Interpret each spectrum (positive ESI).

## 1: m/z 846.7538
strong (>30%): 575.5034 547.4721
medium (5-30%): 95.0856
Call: C53H100NO6+; most likely C53H96O6 as [M+NH4]+. No structure assigned. Likely class: Glycerolipids. Estimated probability 0.92.
Assigned peaks: 575.5034: C37H67O4+; 547.4721: C35H63O4+; 95.0856: C7H11+

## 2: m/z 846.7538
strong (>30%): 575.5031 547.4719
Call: Tentative composition C53H100NO6+.
Assigned peaks: 575.5031: C37H67O4+; 547.4719: C35H63O4+

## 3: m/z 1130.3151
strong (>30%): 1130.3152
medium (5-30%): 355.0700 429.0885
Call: Likely siloxane background ion. This scan alone may not settle the call. Estimated probability 0.93.

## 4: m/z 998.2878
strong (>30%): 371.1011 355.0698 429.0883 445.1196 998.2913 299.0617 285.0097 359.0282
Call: Likely siloxane background ion. Estimated probability 0.95.

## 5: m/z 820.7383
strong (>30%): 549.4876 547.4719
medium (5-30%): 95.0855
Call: C51H98NO6+; most likely C51H94O6 as [M+NH4]+. No structure assigned. Estimated probability 0.94.
Assigned peaks: 549.4876: C35H65O4+; 547.4719: C35H63O4+; 95.0855: C7H11+

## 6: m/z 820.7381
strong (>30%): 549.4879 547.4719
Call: C51H98NO6+; most likely C51H94O6 as [M+NH4]+. No structure assigned. Likely class: Glycerolipids. Estimated probability 1.00.
Assigned peaks: 549.4879: C35H65O4+; 547.4719: C35H63O4+

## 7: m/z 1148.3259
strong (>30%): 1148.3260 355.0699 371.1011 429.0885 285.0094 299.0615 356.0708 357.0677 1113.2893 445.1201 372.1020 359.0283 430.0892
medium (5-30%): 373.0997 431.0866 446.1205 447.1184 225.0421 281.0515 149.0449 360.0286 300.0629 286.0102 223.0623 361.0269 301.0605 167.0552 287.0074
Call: Neutral losses: H2O + NH3 to 1113.2893. Small ions: 149.0449 C5H9O5+.

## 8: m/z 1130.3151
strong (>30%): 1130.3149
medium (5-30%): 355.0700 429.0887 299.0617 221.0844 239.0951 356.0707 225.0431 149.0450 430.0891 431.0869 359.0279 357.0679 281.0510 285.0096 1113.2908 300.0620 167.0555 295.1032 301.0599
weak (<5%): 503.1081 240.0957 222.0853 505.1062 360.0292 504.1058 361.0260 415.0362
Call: Neutral losses: NH3 to 1113.2908. Small ions: 149.0450 C5H9O5+.

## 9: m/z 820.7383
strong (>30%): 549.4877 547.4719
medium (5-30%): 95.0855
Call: C51H98NO6+; most likely C51H94O6 as [M+NH4]+. No structure assigned. Likely class: Glycerolipids. Estimated probability 0.94.
Assigned peaks: 549.4877: C35H65O4+; 547.4719: C35H63O4+; 95.0855: C7H11+

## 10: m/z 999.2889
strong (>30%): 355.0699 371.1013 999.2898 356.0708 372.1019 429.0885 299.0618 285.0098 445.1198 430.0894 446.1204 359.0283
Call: Likely siloxane background ion. Estimated probability 0.95.

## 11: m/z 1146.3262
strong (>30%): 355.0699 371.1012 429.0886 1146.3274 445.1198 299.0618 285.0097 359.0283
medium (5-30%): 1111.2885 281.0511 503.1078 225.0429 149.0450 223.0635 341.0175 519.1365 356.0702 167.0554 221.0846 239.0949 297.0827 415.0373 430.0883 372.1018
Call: Neutral losses: H2O + NH3 to 1111.2885. Small ions: 149.0450 C5H9O5+.

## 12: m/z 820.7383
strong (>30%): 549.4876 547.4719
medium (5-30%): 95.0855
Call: C51H98NO6+; most likely C51H94O6 as [M+NH4]+. No structure assigned. Likely class: Glycerolipids. Estimated probability 0.94.
Assigned peaks: 549.4876: C35H65O4+; 547.4719: C35H63O4+; 95.0855: C7H11+

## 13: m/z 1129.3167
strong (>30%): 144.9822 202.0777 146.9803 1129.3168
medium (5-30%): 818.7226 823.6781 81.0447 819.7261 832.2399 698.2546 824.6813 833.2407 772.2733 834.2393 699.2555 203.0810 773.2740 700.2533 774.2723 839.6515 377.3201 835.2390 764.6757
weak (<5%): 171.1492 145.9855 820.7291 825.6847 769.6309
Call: Likely siloxane background ion. This scan alone may not settle the call. Estimated probability 0.93.

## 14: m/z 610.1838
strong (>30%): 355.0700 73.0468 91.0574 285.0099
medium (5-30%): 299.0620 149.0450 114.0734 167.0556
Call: Likely siloxane background ion. Estimated probability 0.95.

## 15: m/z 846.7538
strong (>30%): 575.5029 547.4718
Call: Tentative composition C53H100NO6+.
Assigned peaks: 575.5029: C37H67O4+; 547.4718: C35H63O4+

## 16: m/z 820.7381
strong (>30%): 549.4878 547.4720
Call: C51H98NO6+; most likely C51H94O6 as [M+NH4]+. No structure assigned. Likely class: Glycerolipids. Estimated probability 1.00.
Assigned peaks: 549.4878: C35H65O4+; 547.4720: C35H63O4+

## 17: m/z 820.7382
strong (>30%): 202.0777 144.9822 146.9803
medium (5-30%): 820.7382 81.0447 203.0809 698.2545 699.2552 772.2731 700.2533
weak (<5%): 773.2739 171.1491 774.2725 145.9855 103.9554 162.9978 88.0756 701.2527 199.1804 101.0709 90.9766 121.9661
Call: Ion formula C51H98NO6+; adduct and structure open. This scan alone may not settle the call.

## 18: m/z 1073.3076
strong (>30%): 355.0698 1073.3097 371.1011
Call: Likely siloxane background ion. Estimated probability 0.95.

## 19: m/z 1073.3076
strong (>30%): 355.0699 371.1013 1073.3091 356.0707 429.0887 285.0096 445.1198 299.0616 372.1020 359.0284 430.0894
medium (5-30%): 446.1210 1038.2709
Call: Likely siloxane background ion. Estimated probability 0.95.
